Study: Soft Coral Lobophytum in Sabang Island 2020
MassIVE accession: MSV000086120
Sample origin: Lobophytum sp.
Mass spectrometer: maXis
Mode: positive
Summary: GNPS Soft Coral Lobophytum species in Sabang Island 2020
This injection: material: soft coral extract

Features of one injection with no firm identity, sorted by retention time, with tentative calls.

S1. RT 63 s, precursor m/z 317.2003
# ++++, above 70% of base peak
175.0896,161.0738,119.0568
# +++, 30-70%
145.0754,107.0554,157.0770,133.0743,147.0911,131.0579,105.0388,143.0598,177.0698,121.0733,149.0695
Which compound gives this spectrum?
No confident match or formula.

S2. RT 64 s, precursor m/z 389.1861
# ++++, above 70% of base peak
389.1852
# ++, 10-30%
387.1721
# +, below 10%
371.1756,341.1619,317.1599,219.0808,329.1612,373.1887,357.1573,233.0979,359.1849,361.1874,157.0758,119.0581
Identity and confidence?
Tentative composition C24H25N2O3+. A better scan would help confirm this.

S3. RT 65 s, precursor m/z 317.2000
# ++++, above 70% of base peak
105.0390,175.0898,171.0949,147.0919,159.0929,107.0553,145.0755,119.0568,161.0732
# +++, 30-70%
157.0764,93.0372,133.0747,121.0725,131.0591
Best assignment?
No confident match or formula.

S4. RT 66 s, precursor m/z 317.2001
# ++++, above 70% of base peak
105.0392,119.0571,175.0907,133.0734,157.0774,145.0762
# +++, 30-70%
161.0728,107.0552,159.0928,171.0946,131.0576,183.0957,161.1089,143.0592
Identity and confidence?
Not annotated.

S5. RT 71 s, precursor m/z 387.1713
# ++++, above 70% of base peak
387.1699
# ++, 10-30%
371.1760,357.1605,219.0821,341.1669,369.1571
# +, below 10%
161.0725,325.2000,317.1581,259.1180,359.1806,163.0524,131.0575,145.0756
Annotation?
Neutral losses: CH2O to 357.1605. Ranked ion formulas (unconfirmed): C21H24FN2O4+ (score 0.40, explains 58%).

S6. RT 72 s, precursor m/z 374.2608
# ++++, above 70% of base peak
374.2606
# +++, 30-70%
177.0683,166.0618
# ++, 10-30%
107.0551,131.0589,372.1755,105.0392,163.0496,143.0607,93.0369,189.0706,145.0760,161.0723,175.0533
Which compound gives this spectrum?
Small ions: 143.0607 C9H7N2+.

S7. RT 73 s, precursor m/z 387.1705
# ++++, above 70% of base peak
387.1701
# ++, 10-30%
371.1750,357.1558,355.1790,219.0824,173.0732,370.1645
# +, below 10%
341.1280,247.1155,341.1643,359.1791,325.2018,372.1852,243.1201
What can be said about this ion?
Neutral losses: CH2O2 to 341.1643, C2H6O to 341.1280.

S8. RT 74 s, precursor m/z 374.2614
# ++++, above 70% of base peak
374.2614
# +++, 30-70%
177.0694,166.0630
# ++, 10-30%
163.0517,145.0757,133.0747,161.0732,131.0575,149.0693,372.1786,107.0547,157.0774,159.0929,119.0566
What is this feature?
No annotation.

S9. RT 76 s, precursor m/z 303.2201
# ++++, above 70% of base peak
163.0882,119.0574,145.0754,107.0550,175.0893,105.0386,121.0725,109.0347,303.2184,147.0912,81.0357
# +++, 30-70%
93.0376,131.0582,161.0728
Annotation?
Unknown.

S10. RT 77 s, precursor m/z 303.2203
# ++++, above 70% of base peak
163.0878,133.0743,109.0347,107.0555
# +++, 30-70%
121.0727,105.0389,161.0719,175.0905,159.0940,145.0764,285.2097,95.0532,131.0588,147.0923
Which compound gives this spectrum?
Neutral losses: H2O to 285.2097.

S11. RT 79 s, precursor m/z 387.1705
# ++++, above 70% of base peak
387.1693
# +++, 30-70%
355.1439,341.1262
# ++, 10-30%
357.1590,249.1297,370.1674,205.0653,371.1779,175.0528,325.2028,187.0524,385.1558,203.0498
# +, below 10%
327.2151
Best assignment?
Neutral losses: CH2O to 357.1590, CH4O to 355.1439.

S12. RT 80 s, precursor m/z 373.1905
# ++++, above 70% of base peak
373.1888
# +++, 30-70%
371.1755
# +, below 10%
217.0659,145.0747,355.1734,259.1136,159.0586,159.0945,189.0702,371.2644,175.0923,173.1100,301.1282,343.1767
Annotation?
Not annotated.

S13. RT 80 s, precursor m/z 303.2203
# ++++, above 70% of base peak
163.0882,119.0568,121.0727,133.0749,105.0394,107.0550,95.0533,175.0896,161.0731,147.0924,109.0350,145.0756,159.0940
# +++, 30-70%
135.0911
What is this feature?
No confident match or formula.

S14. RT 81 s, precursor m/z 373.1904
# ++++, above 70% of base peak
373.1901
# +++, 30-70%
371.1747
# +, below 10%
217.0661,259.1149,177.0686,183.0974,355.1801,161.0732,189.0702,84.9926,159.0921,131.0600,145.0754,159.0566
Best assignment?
Neutral losses: H2O to 355.1801.

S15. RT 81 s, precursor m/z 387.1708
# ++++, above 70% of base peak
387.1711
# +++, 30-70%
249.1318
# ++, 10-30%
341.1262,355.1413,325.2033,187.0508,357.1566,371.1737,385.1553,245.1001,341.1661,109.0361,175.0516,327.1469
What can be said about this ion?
Unknown.

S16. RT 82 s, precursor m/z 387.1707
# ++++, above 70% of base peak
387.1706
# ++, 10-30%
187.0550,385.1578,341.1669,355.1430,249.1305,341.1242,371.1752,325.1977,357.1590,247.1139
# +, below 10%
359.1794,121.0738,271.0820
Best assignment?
Neutral losses: CH2O to 357.1590, CH4O to 355.1430.

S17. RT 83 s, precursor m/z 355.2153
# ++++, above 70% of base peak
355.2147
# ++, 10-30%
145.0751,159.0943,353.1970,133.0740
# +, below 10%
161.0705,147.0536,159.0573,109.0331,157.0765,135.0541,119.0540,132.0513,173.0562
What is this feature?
No annotation.

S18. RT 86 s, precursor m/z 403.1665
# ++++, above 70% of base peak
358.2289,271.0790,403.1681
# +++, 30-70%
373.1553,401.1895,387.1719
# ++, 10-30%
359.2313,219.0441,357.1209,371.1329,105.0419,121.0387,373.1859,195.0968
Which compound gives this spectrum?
Neutral losses: CH2O to 373.1553.

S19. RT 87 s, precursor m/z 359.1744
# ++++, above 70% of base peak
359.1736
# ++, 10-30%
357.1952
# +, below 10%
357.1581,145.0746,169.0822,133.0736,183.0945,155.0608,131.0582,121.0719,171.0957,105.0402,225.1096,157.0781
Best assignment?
Small ions: 155.0608 C10H7N2+.

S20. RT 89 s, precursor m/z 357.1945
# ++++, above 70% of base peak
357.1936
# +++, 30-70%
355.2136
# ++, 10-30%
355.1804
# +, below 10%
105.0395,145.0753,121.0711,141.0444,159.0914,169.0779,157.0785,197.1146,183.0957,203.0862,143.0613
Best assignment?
Small ions: 141.0444 C9H5N2+.

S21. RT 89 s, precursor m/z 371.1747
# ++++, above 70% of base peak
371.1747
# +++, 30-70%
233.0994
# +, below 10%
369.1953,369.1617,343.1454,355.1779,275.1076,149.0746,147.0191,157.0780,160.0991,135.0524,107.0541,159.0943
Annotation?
Unassigned.

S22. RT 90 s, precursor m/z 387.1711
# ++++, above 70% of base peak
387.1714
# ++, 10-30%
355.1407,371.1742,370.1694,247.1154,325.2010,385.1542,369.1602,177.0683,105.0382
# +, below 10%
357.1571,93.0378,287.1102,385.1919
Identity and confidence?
Neutral losses: H2O to 369.1602.

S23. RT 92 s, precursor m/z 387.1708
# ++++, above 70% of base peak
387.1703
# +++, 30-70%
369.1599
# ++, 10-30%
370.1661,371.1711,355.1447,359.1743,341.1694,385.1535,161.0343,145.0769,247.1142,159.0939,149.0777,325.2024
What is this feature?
Tentative composition C24H23N2O3+.

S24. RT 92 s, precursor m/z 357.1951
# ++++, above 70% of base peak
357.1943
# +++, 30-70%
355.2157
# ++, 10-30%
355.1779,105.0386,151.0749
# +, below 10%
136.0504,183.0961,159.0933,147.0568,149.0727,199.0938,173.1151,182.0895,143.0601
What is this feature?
Small ions: 143.0601 C9H7N2+.

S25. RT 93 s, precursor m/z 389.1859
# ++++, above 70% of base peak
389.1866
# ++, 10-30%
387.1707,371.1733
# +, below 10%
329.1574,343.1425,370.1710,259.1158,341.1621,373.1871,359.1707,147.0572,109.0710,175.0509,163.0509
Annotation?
Neutral losses: C2H6O to 343.1425.

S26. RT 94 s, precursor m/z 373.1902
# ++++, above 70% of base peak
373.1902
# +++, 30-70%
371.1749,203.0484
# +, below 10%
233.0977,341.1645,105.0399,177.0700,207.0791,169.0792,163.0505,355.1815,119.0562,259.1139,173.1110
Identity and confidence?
Neutral losses: CH4O to 341.1645. Ranked ion formulas (unconfirmed): C16H29N4O4S+ (score 0.32, explains 70%).

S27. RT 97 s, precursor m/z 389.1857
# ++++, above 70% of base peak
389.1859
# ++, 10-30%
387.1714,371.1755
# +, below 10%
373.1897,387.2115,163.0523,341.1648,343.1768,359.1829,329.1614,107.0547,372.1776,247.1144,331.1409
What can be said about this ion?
Neutral losses: H2O to 371.1755.

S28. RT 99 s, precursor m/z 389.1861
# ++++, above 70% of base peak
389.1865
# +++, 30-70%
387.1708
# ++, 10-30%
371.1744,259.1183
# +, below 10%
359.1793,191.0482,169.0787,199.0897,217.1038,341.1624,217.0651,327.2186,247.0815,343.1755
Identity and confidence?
Neutral losses: H2O to 371.1744. Ranked ion formulas (unconfirmed): C16H29N4O5S+ (score 0.11, explains 47%).

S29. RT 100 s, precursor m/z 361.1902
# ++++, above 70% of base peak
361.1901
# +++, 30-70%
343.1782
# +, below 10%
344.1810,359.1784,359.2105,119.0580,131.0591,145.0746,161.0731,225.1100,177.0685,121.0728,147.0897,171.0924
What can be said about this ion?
Tentative composition C21H26N2NaO2+.
Peak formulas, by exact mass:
119.0580 C5H8N2Na+
171.0924 C11H11N2+ (C10H15NaO2 lost)
343.1782 C21H24N2NaO+ (H2O lost)
361.1901 C21H26N2NaO2+ (precursor)
